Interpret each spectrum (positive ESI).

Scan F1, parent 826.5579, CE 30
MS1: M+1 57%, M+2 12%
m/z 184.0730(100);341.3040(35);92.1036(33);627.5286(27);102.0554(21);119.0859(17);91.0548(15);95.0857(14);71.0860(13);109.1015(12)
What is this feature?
Tentative composition C45H81NO10P+. The call may need more than this one scan. Confidence 0.71. It comes off at 2.8 min.
Ranked candidates for C45H80NO10P [M+H]+: CCCCCC=CCC=CCC=CCC=CCCCC(=O)OC(COC(=O)CCCCCCCCCCCCCCCCC)COP(=O)(O)OCCNCC(=O)O (0.15); not listed (0.85)
Annotated peaks: 184.0730 C5H15NO4P+; 119.0859 C9H11+; 109.1015 C8H13+; 102.0554 C4H8NO2+; 95.0857 C7H11+; 91.0548 C7H7+; 71.0860 C5H11+

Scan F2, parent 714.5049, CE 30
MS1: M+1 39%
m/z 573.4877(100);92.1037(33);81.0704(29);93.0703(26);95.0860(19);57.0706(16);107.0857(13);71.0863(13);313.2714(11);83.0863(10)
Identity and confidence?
Ion formula C39H73NO8P+; adduct and structure open. A better scan would help confirm this. Confidence 0.98. It comes off at 2.9 min.
Annotated peaks: 573.4877 C37H65O4+; 107.0857 C8H11+; 95.0860 C7H11+; 93.0703 C7H9+; 83.0863 C6H11+; 81.0704 C6H9+; 71.0863 C5H11+; 57.0706 C4H9+

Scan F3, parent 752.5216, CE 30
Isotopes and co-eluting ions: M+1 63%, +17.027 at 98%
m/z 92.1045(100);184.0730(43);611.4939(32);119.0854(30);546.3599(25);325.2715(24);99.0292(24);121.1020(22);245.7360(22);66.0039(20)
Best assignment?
Tentative composition C42H75NO8P+. It comes off at 2.9 min.

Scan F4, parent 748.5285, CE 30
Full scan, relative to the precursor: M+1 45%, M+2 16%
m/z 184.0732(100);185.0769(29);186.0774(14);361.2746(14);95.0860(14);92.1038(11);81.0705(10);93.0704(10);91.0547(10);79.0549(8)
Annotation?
Tentative composition C43H75NO7P+. Likely class: Glycerophospholipids. Confidence 0.68. It comes off at 3.0 min.
Annotated peaks: 361.2746 C23H37O3+; 184.0732 C5H15NO4P+; 95.0860 C7H11+; 93.0704 C7H9+; 91.0547 C7H7+; 81.0705 C6H9+; 79.0549 C6H7+

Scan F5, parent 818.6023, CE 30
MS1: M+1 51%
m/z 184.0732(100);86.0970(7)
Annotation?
Ion C48H85NO7P+, likely [M+H]+ of C48H84NO7P; structure open. Confidence 0.90. It comes off at 3.0 min.
Annotated peaks: 184.0732 C5H15NO4P+; 86.0970 C5H12N+

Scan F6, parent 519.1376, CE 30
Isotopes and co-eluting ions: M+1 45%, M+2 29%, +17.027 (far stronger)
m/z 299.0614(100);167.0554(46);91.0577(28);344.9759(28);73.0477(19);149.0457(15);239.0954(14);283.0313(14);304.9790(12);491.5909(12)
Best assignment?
Reads as siloxane background ion. Confidence 0.95. It comes off at 3.0 min.

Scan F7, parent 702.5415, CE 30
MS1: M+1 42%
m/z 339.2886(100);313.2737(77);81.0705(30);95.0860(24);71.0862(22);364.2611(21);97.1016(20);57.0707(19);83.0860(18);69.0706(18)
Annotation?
Ion formula C39H77NO7P+; adduct and structure open. Likely class: Glycerophospholipids. Confidence 1.00. It comes off at 3.1 min.
Annotated peaks: 364.2611 C18H39NO4P+; 313.2737 C19H37O3+; 97.1016 C7H13+; 95.0860 C7H11+; 83.0860 C6H11+; 81.0705 C6H9+; 71.0862 C5H11+; 69.0706 C5H9+; 57.0707 C4H9+

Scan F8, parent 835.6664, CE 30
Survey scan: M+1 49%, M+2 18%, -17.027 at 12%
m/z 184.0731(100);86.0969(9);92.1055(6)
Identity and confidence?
Ion C49H92N2O6P+, likely [M+H]+ of C49H91N2O6P; structure open. A better scan would help confirm this. Confidence 0.79. It comes off at 3.1 min.
Annotated peaks: 184.0731 C5H15NO4P+; 86.0969 C5H12N+

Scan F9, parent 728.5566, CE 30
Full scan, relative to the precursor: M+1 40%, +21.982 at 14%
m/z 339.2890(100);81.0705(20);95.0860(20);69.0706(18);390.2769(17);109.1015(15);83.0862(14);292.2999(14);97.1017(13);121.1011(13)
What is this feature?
Ion formula C41H79NO7P+; adduct and structure open. Likely class: Glycerophospholipids. Confidence 1.00. It comes off at 3.1 min.
Annotated peaks: 390.2769 C20H41NO4P+; 292.2999 C20H38N+; 121.1011 C9H13+; 109.1015 C8H13+; 97.1017 C7H13+; 95.0860 C7H11+; 83.0862 C6H11+; 81.0705 C6H9+; 69.0706 C5H9+

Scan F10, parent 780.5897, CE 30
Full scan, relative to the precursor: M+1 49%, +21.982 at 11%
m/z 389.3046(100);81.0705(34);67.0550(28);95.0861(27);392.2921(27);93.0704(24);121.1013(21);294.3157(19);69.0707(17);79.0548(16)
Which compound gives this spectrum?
Ion formula C45H83NO7P+; adduct and structure open. Confidence 0.96. It comes off at 3.2 min.
Annotated peaks: 392.2921 C24H40O4+•; 294.3157 C20H40N+; 121.1013 C9H13+; 95.0861 C7H11+; 93.0704 C7H9+; 81.0705 C6H9+; 79.0548 C6H7+; 69.0707 C5H9+; 67.0550 C5H7+

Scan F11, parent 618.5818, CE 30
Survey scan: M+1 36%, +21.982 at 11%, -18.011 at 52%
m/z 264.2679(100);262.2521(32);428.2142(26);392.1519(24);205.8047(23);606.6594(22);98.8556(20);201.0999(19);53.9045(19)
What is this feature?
Tentative composition C40H76NO3+. Some main peaks are unassigned, so the spectrum may be mixed. It comes off at 3.2 min.

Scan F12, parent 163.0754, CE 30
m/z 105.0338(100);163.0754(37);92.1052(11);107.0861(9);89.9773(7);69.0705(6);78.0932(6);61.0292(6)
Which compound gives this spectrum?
Ion C10H11O2+, likely [M+H]+ of C10H10O2; structure open. Confidence 0.74. The spectrum may be mixed. It comes off at 3.5 min.
Ranked candidates for C10H10O2 [M+H]+: Allyl benzoate, C=CCOC(=O)c1ccccc1 (0.38); 1-(7-methoxycyclohepta-1,3,4,6-tetraen-1-yl)ethanone, COC1=CC=C=CC=C1C(C)=O (0.11); 1-hexa-1,3,5-triynoxybutan-2-ol, C#CC#CC#COCC(O)CC (0.10); not listed (0.41)
Annotated peaks: 163.0754 C10H11O2+ (precursor); 107.0861 C8H11+; 105.0338 C7H5O+; 61.0292 C2H5O2+

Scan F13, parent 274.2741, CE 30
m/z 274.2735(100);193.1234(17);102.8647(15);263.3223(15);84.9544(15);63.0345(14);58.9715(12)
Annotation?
Tentative composition C16H36NO2+. The spectrum may be mixed. It comes off at 3.5 min.

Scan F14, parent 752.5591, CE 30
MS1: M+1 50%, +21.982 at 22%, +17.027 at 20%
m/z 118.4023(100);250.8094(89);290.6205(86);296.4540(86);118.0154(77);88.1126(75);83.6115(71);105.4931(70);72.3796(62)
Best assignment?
Tentative composition C43H79NO7P+. A better scan would help confirm this. Some main peaks are unassigned, so the spectrum may be mixed. It comes off at 3.5 min.

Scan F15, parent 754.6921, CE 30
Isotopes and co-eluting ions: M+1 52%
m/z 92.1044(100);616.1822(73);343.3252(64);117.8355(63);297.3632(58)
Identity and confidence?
Tentative composition C46H92NO6+. A better scan would help confirm this. Some main peaks are unassigned, so the spectrum may be mixed. It comes off at 3.6 min.

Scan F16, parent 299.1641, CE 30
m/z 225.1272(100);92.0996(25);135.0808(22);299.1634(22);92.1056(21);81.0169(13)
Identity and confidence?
Tentative composition C19H23O3+. The spectrum may be mixed. It comes off at 3.6 min.

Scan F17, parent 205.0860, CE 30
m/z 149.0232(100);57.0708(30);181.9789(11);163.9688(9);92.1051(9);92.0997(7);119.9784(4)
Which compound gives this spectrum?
Tentatively Monobutyl phthalate, CCCCOC(=O)c1ccccc1C(=O)O or a related isomer (C12H14O4, [M+H-H2O]+). Likely class: Benzene and substituted derivatives. Confidence 0.53. The spectrum may be mixed. It comes off at 3.7 min.
Ranked candidates for C12H14O4 [M+H-H2O]+: Monobutyl phthalate, CCCCOC(=O)c1ccccc1C(=O)O (0.40); not listed (0.60)
Annotated peaks: 149.0232 C8H5O3+; 57.0708 C4H9+

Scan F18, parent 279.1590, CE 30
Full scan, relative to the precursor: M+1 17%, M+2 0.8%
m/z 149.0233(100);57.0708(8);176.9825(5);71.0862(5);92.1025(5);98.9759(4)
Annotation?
Tentatively MEHP, CCCCC(CC)COC(=O)c1ccccc1C(=O)O (C16H22O4, [M+H]+). Confidence 0.55. It comes off at 3.8 min.
Ranked candidates for C16H22O4 [M+H]+: MEHP, CCCCC(CC)COC(=O)c1ccccc1C(=O)O (0.55); Dibutyl phthalate, CCCCOC(=O)c1ccccc1C(=O)OCCCC (0.08); Octyl hydrogen phthalate, CCCCCCCCOC(=O)c1ccccc1C(=O)O (0.06); Diisobutyl phthalate, CC(C)COC(=O)c1ccccc1C(=O)OCC(C)C (0.04); not listed (0.27)
Annotated peaks: 149.0233 C8H5O3+; 71.0862 C5H11+; 57.0708 C4H9+

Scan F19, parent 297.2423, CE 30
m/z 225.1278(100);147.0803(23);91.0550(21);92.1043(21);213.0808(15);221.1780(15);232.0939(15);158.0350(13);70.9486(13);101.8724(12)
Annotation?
Tentative composition C18H33O3+. Some main peaks are unassigned, so the spectrum may be mixed. The spectrum may be mixed. It comes off at 3.9 min.

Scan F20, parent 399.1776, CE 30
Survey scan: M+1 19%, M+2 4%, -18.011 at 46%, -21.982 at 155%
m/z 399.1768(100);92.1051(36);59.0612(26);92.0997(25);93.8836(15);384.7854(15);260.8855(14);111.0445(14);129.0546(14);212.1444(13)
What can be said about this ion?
Ion formula C21H28NaO6+; adduct and structure open. Another ion of the same compound would help confirm this. Some main peaks are unassigned, so the spectrum may be mixed. It comes off at 4.0 min.

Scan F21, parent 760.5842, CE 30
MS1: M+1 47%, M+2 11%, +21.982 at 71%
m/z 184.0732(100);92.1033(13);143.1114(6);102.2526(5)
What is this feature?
Ion C42H83NO8P+, likely [M+H]+ of C42H82NO8P; structure open. Confidence 0.89. It comes off at 4.1 min.
Annotated peaks: 184.0732 C5H15NO4P+

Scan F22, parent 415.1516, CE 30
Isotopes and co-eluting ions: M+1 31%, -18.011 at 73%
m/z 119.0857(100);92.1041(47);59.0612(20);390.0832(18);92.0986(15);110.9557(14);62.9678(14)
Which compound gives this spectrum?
Ion formula C21H28KO6+; adduct and structure open. Another ion of the same compound would help confirm this. Some main peaks are unassigned, so the spectrum may be mixed. It comes off at 4.3 min.

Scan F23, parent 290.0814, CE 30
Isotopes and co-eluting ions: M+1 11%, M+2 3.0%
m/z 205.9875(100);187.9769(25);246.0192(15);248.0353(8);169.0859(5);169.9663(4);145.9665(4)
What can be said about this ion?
Ranked ion formulas (unconfirmed): C10H16N3O5S+ (82% of fragment height). It comes off at 4.5 min.

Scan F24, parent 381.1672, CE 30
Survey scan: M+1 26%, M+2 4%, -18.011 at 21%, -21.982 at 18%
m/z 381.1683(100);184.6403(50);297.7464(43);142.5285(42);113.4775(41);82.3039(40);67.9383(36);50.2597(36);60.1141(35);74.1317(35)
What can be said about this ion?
Ion formula C21H26NaO5+; adduct and structure open. Another ion of the same compound would help confirm this. Some main peaks are unassigned, so the spectrum may be mixed. It comes off at 4.5 min.

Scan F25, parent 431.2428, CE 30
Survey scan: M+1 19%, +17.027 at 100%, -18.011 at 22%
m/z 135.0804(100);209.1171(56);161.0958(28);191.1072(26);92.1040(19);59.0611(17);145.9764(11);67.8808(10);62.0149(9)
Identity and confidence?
Ion C25H35O6+, likely [M+H]+ of C25H34O6; structure open. Likely class: Benzene and substituted derivatives. Confidence 0.76. It comes off at 4.6 min.
Annotated peaks: 209.1171 C12H17O3+; 191.1072 C12H15O2+; 161.0958 C11H13O+; 135.0804 C9H11O+

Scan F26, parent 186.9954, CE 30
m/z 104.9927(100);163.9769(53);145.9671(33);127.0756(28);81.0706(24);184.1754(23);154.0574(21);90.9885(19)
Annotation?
No confident match or formula. The spectrum may be mixed. It comes off at 4.6 min.

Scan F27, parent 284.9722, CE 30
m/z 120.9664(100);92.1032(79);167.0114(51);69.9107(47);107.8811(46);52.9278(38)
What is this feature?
Reads as inorganic or metal-containing ion. Confidence 0.65. The spectrum may be mixed. It comes off at 4.7 min.

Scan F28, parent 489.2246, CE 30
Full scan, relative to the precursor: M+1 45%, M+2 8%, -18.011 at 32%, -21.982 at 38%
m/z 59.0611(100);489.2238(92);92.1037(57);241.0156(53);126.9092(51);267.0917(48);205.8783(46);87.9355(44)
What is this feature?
Ion formula C28H34NaO6+; adduct and structure open. Another ion of the same compound would help confirm this. Some main peaks are unassigned, so the spectrum may be mixed. It comes off at 4.7 min.

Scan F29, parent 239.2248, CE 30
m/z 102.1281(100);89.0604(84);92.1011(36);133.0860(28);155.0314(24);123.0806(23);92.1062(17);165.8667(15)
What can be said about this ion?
Unknown. The spectrum may be mixed. It comes off at 4.7 min.

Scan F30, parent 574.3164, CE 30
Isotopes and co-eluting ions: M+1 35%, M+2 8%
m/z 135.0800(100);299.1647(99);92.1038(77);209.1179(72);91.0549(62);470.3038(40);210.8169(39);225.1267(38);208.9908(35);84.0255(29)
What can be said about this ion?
Tentatively CC(C)(c1ccc(OCC(O)COCc2ccccc2)cc1)c1ccc(OCC(O)COCc2ccccc2)cc1 (C35H40O6, [M+NH4]+). A better scan would help confirm this. Confidence 0.66. It comes off at 4.7 min.
Ranked candidates for C35H40O6 [M+NH4]+: CC(C)(c1ccc(OCC(O)COCc2ccccc2)cc1)c1ccc(OCC(O)COCc2ccccc2)cc1 (0.66); not listed (0.34)
Annotated peaks: 299.1647 C19H23O3+; 209.1179 C12H17O3+; 135.0800 C9H11O+; 91.0549 C7H7+

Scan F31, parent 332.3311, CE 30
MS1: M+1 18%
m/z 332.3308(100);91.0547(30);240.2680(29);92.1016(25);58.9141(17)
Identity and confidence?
[M]+ of C23H42N; probably Benzyl-dimethyl-tetradecylammonium, CCCCCCCCCCCCCC[N+](C)(C)Cc1ccccc1 or a near isomer. It comes off at 4.8 min.

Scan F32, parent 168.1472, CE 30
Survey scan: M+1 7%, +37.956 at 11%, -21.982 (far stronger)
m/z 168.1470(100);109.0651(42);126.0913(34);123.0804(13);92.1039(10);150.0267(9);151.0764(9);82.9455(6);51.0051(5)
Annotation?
Ion formula C7H19N3Na+; adduct and structure open. Another ion of the same compound would help confirm this. It comes off at 4.8 min.

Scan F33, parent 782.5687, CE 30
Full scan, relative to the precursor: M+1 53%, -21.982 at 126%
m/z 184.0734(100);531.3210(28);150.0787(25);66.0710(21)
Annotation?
Ion C44H81NO8P+, likely [M+H]+ of C44H80NO8P; structure open. Likely class: Glycerophospholipids. Confidence 0.87. It comes off at 4.9 min.
Annotated peaks: 184.0734 C5H15NO4P+

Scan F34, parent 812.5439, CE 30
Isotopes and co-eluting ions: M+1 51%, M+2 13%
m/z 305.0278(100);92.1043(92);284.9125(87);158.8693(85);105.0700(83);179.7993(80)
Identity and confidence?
Tentative composition C44H79NO10P+. A better scan would help confirm this. Some main peaks are unassigned, so the spectrum may be mixed. It comes off at 4.9 min.

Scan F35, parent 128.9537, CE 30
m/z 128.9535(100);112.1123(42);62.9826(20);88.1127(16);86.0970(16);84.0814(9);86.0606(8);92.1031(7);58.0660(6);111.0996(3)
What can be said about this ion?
Unknown. It comes off at 4.9 min.

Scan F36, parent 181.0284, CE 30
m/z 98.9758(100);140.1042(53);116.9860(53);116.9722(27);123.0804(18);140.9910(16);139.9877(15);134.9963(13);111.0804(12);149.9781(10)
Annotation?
Probably not a sample metabolite as such: calcium adduct ion, CaC6H9N2O2+. Confidence 0.52. The spectrum may be mixed. It comes off at 5.0 min.

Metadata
Species: Homo sapiens
Instrument: Thermo Q Exactive Orbitrap
Run details: method: lipidomics, positive mode; extract: MeOH:MeCN:H2O (5:3:2); material: cultured CD34+-derived reticulocytes
Dataset: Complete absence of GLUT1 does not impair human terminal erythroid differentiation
